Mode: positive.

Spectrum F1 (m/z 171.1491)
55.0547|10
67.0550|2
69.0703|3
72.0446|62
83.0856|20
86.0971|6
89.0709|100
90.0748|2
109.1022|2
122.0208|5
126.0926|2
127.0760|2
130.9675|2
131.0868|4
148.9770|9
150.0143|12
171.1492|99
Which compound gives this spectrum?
[M+H]+ of C9H18N2O; best candidate, uncertain: 3-Cyclohexyl-1,1-dimethylurea, CN(C)C(=O)NC1CCCCC1. (p = 0.62). RT 4.7 min.
Candidates for C9H18N2O [M+H]+, with the chance of each: 3-Cyclohexyl-1,1-dimethylurea, CN(C)C(=O)NC1CCCCC1 (62%) | other (38%)
Peaks: 171.1492 C9H19N2O+ (precursor) | 89.0709 C3H9N2O+ | 86.0971 C5H12N+ | 83.0856 C6H11+ | 72.0446 C3H6NO+ | 55.0547 C4H7+

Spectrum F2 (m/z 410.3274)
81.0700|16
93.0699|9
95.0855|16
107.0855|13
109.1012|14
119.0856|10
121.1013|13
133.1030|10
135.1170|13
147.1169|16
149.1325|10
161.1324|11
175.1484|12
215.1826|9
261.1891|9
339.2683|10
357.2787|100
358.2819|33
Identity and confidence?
[M+NH4]+ of C24H40O4; probably Deoxycholic acid, CC(CCC(=O)O)C1CCC2C3CCC4CC(O)CCC4(C)C3CC(O)C12C or a near isomer. Class: Steroids and steroid derivatives. (p = 0.83). RT 4.7 min.
Candidates for C24H40O4 [M+NH4]+, with the chance of each: Deoxycholic acid, CC(CCC(=O)O)C1CCC2C3CCC4CC(O)CCC4(C)C3CC(O)C12C (40%) | Hyodeoxycholic acid, CC(CCC(=O)O)C1CCC2C3CC(O)C4CC(O)CCC4(C)C3CCC12C (8%) | ChenoDeoxyCholic acid, CC(CCC(=O)O)C1CCC2C3C(O)CC4CC(O)CCC4(C)C3CCC12C (8%) | CC(CCC(=O)O)C1CCC2C3CCC4CC(O)CCC4(C)C3C(O)CC12C (4%) | 11beta,12beta-Dihydroxy-5beta-cholan-24-oic Acid, CC(CCC(=O)O)C1CCC2C3CCC4CCCCC4(C)C3C(O)C(O)C12C (4%) | other (36%)
Peaks: 357.2787 C24H37O2+ | 339.2683 C24H35O+ | 175.1484 C13H19+ | 161.1324 C12H17+ | 149.1325 C11H17+ | 147.1169 C11H15+ | 135.1170 C10H15+ | 121.1013 C9H13+ | 119.0856 C9H11+ | 109.1012 C8H13+ | 107.0855 C8H11+ | 95.0855 C7H11+ | 93.0699 C7H9+ | 81.0700 C6H9+

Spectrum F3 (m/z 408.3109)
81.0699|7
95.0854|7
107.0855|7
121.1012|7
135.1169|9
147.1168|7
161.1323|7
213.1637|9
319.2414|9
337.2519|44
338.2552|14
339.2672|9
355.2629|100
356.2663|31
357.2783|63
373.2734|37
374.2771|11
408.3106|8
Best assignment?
[M+NH4]+ of C24H38O4; a weak lead is 7alpha-hydroxy-3-oxo-5beta-cholan-24-oate, CC(CCC(=O)O)C1CCC2C3C(O)CC4CC(=O)CCC4(C)C3CCC12C or something close to it. Class: Steroids and steroid derivatives. (p = 0.69). RT 5.0 min.
Candidates for C24H38O4 [M+NH4]+, with the chance of each: 7alpha-hydroxy-3-oxo-5beta-cholan-24-oate, CC(CCC(=O)O)C1CCC2C3C(O)CC4CC(=O)CCC4(C)C3CCC12C (42%) | 12alpha-hydroxy-3-oxo-5beta-cholan-24-oate, CC(CCC(=O)O)C1CCC2C3CCC4CC(=O)CCC4(C)C3CC(O)C12C (24%) | 3beta-Hydroxy-11-oxo-5beta-cholan-24-oic Acid, CC(CCC(=O)O)C1CCC2C3CCC4CC(O)CCC4(C)C3C(=O)CC12C (6%) | CC(CCC(=O)O)C1CCC2C3CC(=O)C4CC(O)CCC4(C)C3CCC12C (5%) | other (23%)
Peaks: 408.3106 C24H42NO4+ (precursor) | 373.2734 C24H37O3+ | 355.2629 C24H35O2+ | 337.2519 C24H33O+ | 319.2414 C24H31+ | 213.1637 C16H21+ | 161.1323 C12H17+ | 147.1168 C11H15+ | 135.1169 C10H15+ | 121.1012 C9H13+ | 107.0855 C8H11+ | 95.0854 C7H11+ | 81.0699 C6H9+

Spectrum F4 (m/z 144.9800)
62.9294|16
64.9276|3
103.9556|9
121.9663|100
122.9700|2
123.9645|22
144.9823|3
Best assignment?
Reads as inorganic or metal-containing ion. (p = 0.80). RT 5.4 min.

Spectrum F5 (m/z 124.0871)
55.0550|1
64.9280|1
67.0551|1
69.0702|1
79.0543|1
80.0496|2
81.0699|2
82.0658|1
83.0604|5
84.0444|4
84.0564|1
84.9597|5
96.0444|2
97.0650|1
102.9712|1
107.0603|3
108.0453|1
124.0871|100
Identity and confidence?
Ion formula C6H10N3+; adduct and structure open. A better scan would help confirm this. RT 5.1 min.

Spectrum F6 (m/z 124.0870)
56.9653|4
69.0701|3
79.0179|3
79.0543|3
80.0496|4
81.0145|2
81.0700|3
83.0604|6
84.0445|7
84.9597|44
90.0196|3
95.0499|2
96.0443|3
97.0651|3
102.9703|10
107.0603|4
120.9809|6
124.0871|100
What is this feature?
Best ion formula, uncertain: C6H10N3+. RT 4.5 min.

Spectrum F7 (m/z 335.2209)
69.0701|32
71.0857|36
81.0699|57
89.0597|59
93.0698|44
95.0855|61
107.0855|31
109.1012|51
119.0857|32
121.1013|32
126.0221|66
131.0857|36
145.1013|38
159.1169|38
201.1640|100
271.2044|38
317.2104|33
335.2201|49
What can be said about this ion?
C20H31O4+; most likely C20H30O4 as [M+H]+. No structure assigned. A better scan would help confirm this. (p = 0.77). RT 5.1 min.
Peaks: 335.2201 C20H31O4+ (precursor) | 317.2104 C20H29O3+ | 271.2044 C19H27O+ | 201.1640 C15H21+ | 159.1169 C12H15+ | 145.1013 C11H13+ | 131.0857 C10H11+ | 121.1013 C9H13+ | 119.0857 C9H11+ | 109.1012 C8H13+ | 107.0855 C8H11+ | 95.0855 C7H11+ | 93.0698 C7H9+ | 81.0699 C6H9+ | 71.0857 C5H11+ | 69.0701 C5H9+

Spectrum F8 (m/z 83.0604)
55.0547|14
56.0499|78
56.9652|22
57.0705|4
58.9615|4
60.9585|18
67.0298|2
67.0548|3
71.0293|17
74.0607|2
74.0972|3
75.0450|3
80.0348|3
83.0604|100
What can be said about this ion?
[M+H]+ of C4H6N2; best candidate, uncertain: Fomepizole, Cc1cn[nH]c1. Class: Azoles. (p = 0.67). RT 4.8 min.
Candidates for C4H6N2 [M+H]+, with the chance of each: Fomepizole, Cc1cn[nH]c1 (67%) | 4-methylimidazole, Cc1cnc[nH]1 (7%) | other (26%)
Peaks: 83.0604 C4H7N2+ (precursor) | 56.0499 C3H6N+

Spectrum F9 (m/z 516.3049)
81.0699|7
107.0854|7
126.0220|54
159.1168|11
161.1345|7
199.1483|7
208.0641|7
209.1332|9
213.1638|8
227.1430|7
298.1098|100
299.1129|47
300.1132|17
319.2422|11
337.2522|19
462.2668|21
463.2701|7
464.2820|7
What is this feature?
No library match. Formula: undetermined. Low-mass fragments fit 159.1168 C12H15+, 107.0854 C8H11+, 81.0699 C6H9+. RT 4.6 min.

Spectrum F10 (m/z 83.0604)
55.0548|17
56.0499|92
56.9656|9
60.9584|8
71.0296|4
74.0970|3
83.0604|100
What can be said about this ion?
[M+H]+ of C4H6N2; best candidate, uncertain: Fomepizole, Cc1cn[nH]c1. Class: Azoles. (p = 0.66). RT 5.0 min.
Candidates for C4H6N2 [M+H]+, with the chance of each: Fomepizole, Cc1cn[nH]c1 (66%) | 4-methylimidazole, Cc1cnc[nH]1 (7%) | other (27%)
Peaks: 83.0604 C4H7N2+ (precursor) | 56.0499 C3H6N+

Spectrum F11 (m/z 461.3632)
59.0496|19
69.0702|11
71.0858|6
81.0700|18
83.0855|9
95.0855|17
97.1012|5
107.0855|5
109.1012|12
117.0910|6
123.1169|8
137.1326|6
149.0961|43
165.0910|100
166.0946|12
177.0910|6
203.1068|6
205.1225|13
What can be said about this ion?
C29H49O4+; most likely C29H48O4 as [M+H]+. No structure assigned. Class: Prenol lipids. (p = 0.89). RT 5.3 min.
Candidates for C29H48O4 [M+H]+, with the chance of each: 13'-carboxy-alpha-tocopherol, Cc1c(C)c2c(c(C)c1O)CCC(C)(CCCC(C)CCCC(C)CCCC(C)C(=O)O)O2 (25%) | CC(=CCCC(C)(O)CCc1c(C)c(O)c(C)c(C)c1O)CCC=C(C)CCCC(C)(C)O (4%) | other (71%)
Peaks: 205.1225 C13H17O2+ | 203.1068 C13H15O2+ | 177.0910 C11H13O2+ | 165.0910 C10H13O2+ | 149.0961 C10H13O+ | 137.1326 C10H17+ | 123.1169 C9H15+ | 117.0910 C6H13O2+ | 109.1012 C8H13+ | 107.0855 C8H11+ | 97.1012 C7H13+ | 95.0855 C7H11+ | 83.0855 C6H11+ | 81.0700 C6H9+ | 71.0858 C5H11+ | 69.0702 C5H9+ | 59.0496 C3H7O+

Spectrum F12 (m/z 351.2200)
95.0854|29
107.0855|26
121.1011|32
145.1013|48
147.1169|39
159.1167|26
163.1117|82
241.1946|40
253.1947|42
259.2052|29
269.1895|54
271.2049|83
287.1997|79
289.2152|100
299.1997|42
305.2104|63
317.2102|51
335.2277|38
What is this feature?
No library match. Candidate ion formulas, none certain: C20H32ClN2O+, score 0.14. Low-mass fragments fit 159.1167 C12H15+, 147.1169 C11H15+, 145.1013 C11H13+, 121.1011 C9H13+, 107.0855 C8H11+, 95.0854 C7H11+. RT 4.6 min.

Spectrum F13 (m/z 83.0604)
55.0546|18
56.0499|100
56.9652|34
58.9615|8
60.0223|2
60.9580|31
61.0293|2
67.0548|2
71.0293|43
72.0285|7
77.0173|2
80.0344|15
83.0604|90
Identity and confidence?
Ion formula C4H7N2+; adduct and structure open. A better scan would help confirm this. RT 4.6 min.

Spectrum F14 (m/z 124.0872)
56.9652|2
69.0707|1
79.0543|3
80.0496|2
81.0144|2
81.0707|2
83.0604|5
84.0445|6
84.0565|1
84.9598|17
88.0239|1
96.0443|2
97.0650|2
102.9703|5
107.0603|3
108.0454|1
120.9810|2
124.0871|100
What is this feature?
Ion formula C6H10N3+; adduct and structure open. A better scan would help confirm this. RT 4.9 min.

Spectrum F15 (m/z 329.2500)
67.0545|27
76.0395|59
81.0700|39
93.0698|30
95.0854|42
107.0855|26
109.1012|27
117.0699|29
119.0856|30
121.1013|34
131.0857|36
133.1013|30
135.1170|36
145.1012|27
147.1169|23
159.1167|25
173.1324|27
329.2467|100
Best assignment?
Ion formula C22H33O2+; adduct and structure open. (p = 0.92). RT 5.4 min.
Peaks: 329.2467 C22H33O2+ (precursor) | 173.1324 C13H17+ | 159.1167 C12H15+ | 147.1169 C11H15+ | 145.1012 C11H13+ | 135.1170 C10H15+ | 133.1013 C10H13+ | 131.0857 C10H11+ | 121.1013 C9H13+ | 119.0856 C9H11+ | 117.0699 C9H9+ | 109.1012 C8H13+ | 107.0855 C8H11+ | 95.0854 C7H11+ | 93.0698 C7H9+ | 81.0700 C6H9+ | 67.0545 C5H7+

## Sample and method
Organism: Mus musculus
MS platform: Q Exactive
Sample: health: obstructive sleep apnea model; method: RPLC positive mode Q Exactive; time: age 14.5 weeks; treatment: intermittent hypoxia and hypercapnia; medium: high-fat diet; material: feces; genotype: Ldlr knockout
Study: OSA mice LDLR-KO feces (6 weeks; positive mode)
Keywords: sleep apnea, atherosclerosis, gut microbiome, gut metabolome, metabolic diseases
